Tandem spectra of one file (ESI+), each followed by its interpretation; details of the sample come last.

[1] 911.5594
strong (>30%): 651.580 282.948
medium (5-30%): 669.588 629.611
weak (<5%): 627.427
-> Probably PI 38:3, C47H85O13P, as [M+Na]+. A better scan would help confirm this. Estimated probability 0.71. Eluted at 51.3 min.
Assigned peaks: 282.948 C6H4O11P+ | 651.580 C39H81NaO3P+

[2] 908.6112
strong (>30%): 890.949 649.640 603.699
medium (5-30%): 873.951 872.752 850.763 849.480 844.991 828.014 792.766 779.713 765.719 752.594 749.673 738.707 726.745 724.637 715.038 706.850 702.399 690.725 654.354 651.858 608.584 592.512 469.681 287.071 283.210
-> Tentative composition C47H89NO13P+. What was isolated is the M+2 isotope of that ion. Eluted at 51.3 min.

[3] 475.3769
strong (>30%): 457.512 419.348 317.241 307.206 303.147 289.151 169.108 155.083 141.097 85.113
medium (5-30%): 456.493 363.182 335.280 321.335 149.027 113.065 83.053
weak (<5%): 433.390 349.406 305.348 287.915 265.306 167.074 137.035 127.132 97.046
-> The ion is C30H51O4+. A better scan would help confirm this. Some main peaks are unassigned, so the spectrum may be mixed. Eluted at 51.4 min.

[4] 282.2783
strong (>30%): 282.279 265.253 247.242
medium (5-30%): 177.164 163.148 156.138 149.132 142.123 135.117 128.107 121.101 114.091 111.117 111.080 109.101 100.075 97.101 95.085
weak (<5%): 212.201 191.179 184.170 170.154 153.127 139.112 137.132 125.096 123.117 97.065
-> Tentatively the lipid FA 18:1 amide (C18H35NO, [M+H]+). Estimated probability 0.61. Eluted at 51.5 min.
Assigned peaks: 95.085 C7H11+ | 97.065 C6H9O+ | 97.101 C7H13+ | 100.075 C5H10NO+ | 109.101 C8H13+ | 111.080 C7H11O+ | 111.117 C8H15+ | 114.091 C6H12NO+ | 121.101 C9H13+ | 123.117 C9H15+ | 125.096 C8H13O+ | 128.107 C7H14NO+ | 135.117 C10H15+ | 137.132 C10H17+ | 139.112 C9H15O+ | 142.123 C8H16NO+ | 149.132 C11H17+ | 153.127 C10H17O+ | 156.138 C9H18NO+ | 170.154 C10H20NO+ | 184.170 C11H22NO+ (C7H14 lost) | 212.201 C13H26NO+ (C5H10 lost) | 247.242 C18H31+ (H2O + NH3 lost) | 265.253 C18H33O+ (NH3 lost) | 282.279 C18H36NO+ precursor

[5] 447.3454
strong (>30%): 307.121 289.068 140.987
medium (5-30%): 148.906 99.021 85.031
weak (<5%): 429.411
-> Tentative composition C28H47O4+. A better scan would help confirm this. Some main peaks are unassigned, so the spectrum may be mixed. Eluted at 51.8 min.

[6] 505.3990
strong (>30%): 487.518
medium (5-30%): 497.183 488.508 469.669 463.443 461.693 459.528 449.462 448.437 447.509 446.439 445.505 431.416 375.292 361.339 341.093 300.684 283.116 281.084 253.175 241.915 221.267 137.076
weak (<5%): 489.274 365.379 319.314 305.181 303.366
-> Reads as siloxane background ion. A better scan would help confirm this. Estimated probability 0.93. Eluted at 51.8 min.

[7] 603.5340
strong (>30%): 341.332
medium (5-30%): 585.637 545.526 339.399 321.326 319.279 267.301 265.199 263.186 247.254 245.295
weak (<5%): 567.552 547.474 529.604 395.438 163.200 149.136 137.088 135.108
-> The ion is C39H71O4+. A better scan would help confirm this. Some main peaks are unassigned, so the spectrum may be mixed. Eluted at 51.9 min.

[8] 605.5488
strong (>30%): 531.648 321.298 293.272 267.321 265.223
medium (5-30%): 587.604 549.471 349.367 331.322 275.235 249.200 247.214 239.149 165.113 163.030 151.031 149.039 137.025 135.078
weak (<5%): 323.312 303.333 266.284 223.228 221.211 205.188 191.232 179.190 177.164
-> The ion is C39H73O4+. A better scan would help confirm this. Some main peaks are unassigned, so the spectrum may be mixed. Eluted at 52.1 min.

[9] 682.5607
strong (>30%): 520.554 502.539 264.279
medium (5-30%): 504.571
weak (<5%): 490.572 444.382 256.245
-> Reads as inorganic or metal-containing ion. Estimated probability 0.80. Eluted at 52.2 min.

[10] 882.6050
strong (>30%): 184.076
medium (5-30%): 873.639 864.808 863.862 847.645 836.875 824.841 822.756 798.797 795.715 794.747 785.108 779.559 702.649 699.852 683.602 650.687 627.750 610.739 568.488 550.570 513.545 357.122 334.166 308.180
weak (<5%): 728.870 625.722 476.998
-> Tentative composition C45H89NO13P+. Another ion of the same compound would help confirm this. Estimated probability 0.64. Eluted at 52.3 min.
Assigned peaks: 184.076 C12H10NO+ | 334.166 C18H24NO5+

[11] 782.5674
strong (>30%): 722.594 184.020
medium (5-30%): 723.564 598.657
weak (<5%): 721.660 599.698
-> Tentative composition C44H81NO8P+. Eluted at 52.3 min.

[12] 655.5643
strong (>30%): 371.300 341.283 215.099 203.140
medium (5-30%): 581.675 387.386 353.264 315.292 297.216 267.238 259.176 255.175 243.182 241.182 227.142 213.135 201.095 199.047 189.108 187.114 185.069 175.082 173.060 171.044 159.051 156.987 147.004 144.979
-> The ion is C43H75O4+. A better scan would help confirm this. Some main peaks are unassigned, so the spectrum may be mixed. Eluted at 52.3 min.

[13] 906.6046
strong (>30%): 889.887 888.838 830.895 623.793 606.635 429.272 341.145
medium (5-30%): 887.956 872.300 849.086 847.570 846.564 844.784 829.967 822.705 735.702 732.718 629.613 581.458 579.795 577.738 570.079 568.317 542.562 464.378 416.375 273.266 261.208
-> Tentative composition C47H89NO13P+. A better scan would help confirm this. Some main peaks are unassigned, so the spectrum may be mixed. Eluted at 52.3 min.

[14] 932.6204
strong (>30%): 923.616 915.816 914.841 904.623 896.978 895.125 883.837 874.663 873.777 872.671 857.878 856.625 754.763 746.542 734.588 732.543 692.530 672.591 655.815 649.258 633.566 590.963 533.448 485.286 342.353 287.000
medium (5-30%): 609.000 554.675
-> Tentative composition C49H91NO13P+. A better scan would help confirm this. Eluted at 52.3 min.

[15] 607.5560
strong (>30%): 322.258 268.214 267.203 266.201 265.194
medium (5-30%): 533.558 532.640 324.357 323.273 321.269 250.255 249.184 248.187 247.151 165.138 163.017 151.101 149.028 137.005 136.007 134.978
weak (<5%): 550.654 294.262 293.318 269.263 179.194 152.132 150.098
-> Tentative composition C39H73O4+. What was isolated is the M+2 isotope of that ion. Eluted at 52.4 min.

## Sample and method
Species: Homo sapiens
Instrument: LTQ Orbitrap Velos
Material: Calu-3 2B4 cells
Time: 18 hours
Method: lipidomics, positive mode
Treatment: mock infection
Data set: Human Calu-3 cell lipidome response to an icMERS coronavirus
